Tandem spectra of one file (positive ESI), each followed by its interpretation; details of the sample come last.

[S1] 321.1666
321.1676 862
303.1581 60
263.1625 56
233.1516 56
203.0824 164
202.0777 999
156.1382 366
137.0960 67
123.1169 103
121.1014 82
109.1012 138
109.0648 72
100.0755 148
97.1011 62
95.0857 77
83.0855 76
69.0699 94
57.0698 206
Fragments with one fitting formula: 156.1382 C9H18NO+, 137.0960 C9H13O+, 123.1169 C9H15+, 121.1014 C9H13+, 109.1012 C8H13+, 109.0648 C7H9O+, 100.0755 C5H10NO+, 97.1011 C7H13+, 95.0857 C7H11+, 83.0855 C6H11+, 69.0699 C5H9+, 57.0698 C4H9+. No confident formula. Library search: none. RT = 10.2 min

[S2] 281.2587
281.2596 999 C17H33N2O+ (precursor)
238.2526 181 C16H32N+
223.0948 96
203.0816 123
202.0777 875
135.1171 100 C10H15+
123.1168 180 C9H15+
123.0808 92
111.1169 85 C8H15+
109.1011 384 C8H13+
97.1011 222 C7H13+
95.0855 332 C7H11+
85.0649 91 C5H9O+
83.0855 203 C6H11+
81.0699 253 C6H9+
69.0699 247 C5H9+
67.0542 117 C5H7+
57.0699 92 C4H9+
Likely formula C17H32N2O ([M+H]+, ion C17H33N2O+). A better scan would help confirm this. Estimated probability 0.77. RT = 10.4 min

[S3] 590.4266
590.4210 53 C31H60NO9+ (precursor)
573.4002 70 C31H57O9+
447.2581 42 C22H39O9+
291.2324 81 C19H31O2+
247.2057 62 C17H27O+
203.0811 149
202.0777 999
177.1121 52
133.0861 130
89.0597 166
71.0856 46 C5H11+
Tentatively CCCCCCCCCc1ccc(OCCOCCOCCOCCOCCOCCOCCOCCO)cc1 or a related isomer (C31H56O9, [M+NH4]+). Estimated probability 0.52. RT = 10.4 min.
Ranked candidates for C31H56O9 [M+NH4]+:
- 34% CCCCCCCCCc1ccc(OCCOCCOCCOCCOCCOCCOCCOCCO)cc1
- 4% CCCCCCC(C)(C)c1ccc(OCCOCCOCCOCCOCCOCCOCCOCCO)cc1
- 62% other

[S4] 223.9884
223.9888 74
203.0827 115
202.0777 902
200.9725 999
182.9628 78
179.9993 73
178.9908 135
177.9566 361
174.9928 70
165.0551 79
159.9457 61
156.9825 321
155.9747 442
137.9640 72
Likely metal adduct ion. Estimated probability 0.80. RT = 10.4 min

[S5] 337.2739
337.2740 678 C21H37O3+ (precursor)
319.2622 144 C21H35O2+
279.1578 76
203.0813 168
202.0777 999
191.1796 106 C14H23+
151.1481 127 C11H19+
149.1326 115 C11H17+
137.0963 83 C9H13O+
135.1168 70 C10H15+
125.0960 64 C8H13O+
123.1169 149 C9H15+
123.0805 107
121.1015 136 C9H13+
109.1011 293 C8H13+
95.0855 168 C7H11+
83.0856 70 C6H11+
69.0700 80 C5H9+
Likely formula C21H36O3 ([M+H]+, ion C21H37O3+). Estimated probability 0.71. RT = 10.4 min

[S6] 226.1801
226.1801 999 C13H24NO2+ (precursor)
203.0826 111
202.0777 870
198.1851 102 C12H24NO+
181.1589 75 C12H21O+
180.1747 269 C12H22N+
173.1322 80 C13H17+
163.1482 141 C12H19+
161.9695 58
121.1011 70 C9H13+
117.9797 84
111.0805 57 C7H11O+
107.0854 98 C8H11+
97.1012 123 C7H13+
95.0855 162 C7H11+
83.0854 164 C6H11+
81.0699 137 C6H9+
69.0699 57 C5H9+
Ion formula C13H24NO2+; adduct and structure open. Estimated probability 0.99. RT = 10.4 min

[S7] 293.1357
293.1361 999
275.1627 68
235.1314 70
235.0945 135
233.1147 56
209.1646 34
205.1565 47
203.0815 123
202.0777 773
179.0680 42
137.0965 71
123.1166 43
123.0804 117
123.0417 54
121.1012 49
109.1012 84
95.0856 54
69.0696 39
Tentative composition C14H22NaO5+. The call may need more than this one scan. RT = 10.3 min

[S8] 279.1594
279.1564 282 C16H23O4+ (precursor)
261.2222 43
221.1159 51
203.0827 111
202.0777 481
149.0233 999 C8H5O3+
137.0963 68 C9H13O+
123.1170 44 C9H15+
123.0805 42
121.1014 64 C9H13+
109.1010 85 C8H13+
95.0855 82 C7H11+
81.0699 43 C6H9+
69.0699 42 C5H9+
57.0699 57 C4H9+
Likely formula C16H22O4 ([M+H]+, ion C16H23O4+). Class: Benzene and substituted derivatives. Estimated probability 1.00. RT = 10.2 min.
Ranked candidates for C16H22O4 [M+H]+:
- 30% Dibutyl phthalate, CCCCOC(=O)c1ccccc1C(=O)OCCCC
- 7% Diisobutyl phthalate, CC(C)COC(=O)c1ccccc1C(=O)OCC(C)C
- 5% Dibutyl terephthalate, CCCCOC(=O)c1ccc(C(=O)OCCCC)cc1
- 4% Butyl isobutyl phthalate, CCCCOC(=O)c1ccccc1C(=O)OCC(C)C
- 54% other

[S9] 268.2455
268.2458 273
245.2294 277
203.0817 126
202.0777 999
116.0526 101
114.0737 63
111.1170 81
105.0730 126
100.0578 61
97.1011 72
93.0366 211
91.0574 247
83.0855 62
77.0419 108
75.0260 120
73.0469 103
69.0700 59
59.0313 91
No confident formula. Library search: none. RT = 10.4 min

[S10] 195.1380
195.1379 999 C12H19O2+ (precursor)
177.1275 346 C12H17O+
159.1169 141 C12H15+
153.0910 328 C9H13O2+
149.1323 257 C11H17+
149.0962 173 C10H13O+
138.0661 238
137.0961 888 C9H13O+
135.1168 250 C10H15+
135.0805 271 C9H11O+
133.0861 141
121.1012 476 C9H13+
119.0856 169 C9H11+
111.0804 270 C7H11O+
109.1012 158 C8H13+
107.0855 220 C8H11+
93.0698 174 C7H9+
89.0597 331
Likely formula C12H18O2 ([M+H]+, ion C12H19O2+). Estimated probability 0.87. RT = 10.2 min

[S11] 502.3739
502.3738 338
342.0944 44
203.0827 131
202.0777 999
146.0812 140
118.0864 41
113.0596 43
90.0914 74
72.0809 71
Fragments with one fitting formula: 146.0812 C6H12NO3+, 90.0914 C4H12NO+, 72.0809 C4H10N+. No confident formula. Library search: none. RT = 10.2 min

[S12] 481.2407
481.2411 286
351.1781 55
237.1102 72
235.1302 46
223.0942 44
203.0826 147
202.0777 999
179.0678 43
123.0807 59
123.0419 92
Formula candidates: C23H38NaO9+ 0.57. If right, neutral C23H38O9, [M+Na]+. Assuming C23H38NaO9+: fragment formulas: 351.1781 C17H28NaO6+, 237.1102 C11H18NaO4+, 235.1302 C12H20NaO3+, 223.0942 C10H16NaO4+, 179.0678 C8H12NaO3+, 123.0419 C5H8NaO2+. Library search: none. RT = 10.3 min

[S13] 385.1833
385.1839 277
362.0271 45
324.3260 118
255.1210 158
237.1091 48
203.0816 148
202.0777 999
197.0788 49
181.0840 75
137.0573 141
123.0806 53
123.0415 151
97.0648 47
Tentative composition C17H30NaO8+. RT = 10.3 min

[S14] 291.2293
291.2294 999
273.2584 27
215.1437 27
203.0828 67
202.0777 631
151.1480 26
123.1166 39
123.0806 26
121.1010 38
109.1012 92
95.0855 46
Ion formula C17H32NaO2+; adduct and structure open. This ion alone may not settle the call. RT = 10.2 min

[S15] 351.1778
351.1781 999 C17H28NaO6+ (precursor)
333.2795 53
305.2840 75
293.1355 151 C14H22NaO5+
291.1574 72 C15H24NaO4+
237.1098 84 C11H18NaO4+
203.0825 94
202.0777 722
151.1484 52 C11H19+
137.0963 97 C9H13O+
123.1168 93 C9H15+
123.0805 101
123.0417 106 C5H8NaO2+
109.1013 142 C8H13+
107.0854 47 C8H11+
95.0855 101 C7H11+
83.0855 62 C6H11+
69.0698 102 C5H9+
Tentative composition C17H28NaO6+. Estimated probability 0.51. RT = 10.4 min

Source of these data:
Mass spectrometer: Orbitrap Exploris 480
Study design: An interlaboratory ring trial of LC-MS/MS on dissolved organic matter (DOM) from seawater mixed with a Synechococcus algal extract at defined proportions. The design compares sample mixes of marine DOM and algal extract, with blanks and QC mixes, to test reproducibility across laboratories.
Run details: method: Pos mode, MS2, Orbitrap Exploris 480, C18; run type: blank
Study: DOM Interlab Ring Trial LCMS - Lab 26
